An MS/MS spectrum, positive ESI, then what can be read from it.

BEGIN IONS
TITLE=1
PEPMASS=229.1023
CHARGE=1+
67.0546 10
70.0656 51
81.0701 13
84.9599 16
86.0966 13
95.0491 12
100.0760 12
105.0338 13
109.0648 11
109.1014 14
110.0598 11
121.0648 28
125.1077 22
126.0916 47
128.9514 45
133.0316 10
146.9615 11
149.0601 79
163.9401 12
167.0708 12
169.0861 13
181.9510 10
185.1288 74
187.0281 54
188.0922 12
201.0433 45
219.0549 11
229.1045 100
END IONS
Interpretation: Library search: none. No confident formula. Small ions: 126.0916 C7H12NO+, 125.1077 C7H13N2+, 109.1014 C8H13+, 100.0760 C5H10NO+, 86.0966 C5H12N+, 81.0701 C6H9+, 70.0656 C4H8N+, 67.0546 C5H7+. It comes off at 0.7 min.

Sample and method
Source: Homo sapiens
Acquired on: Q Exactive
Extract: ethanol-water (9:1)
Method: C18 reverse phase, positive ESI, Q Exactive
Time: day 1
MassIVE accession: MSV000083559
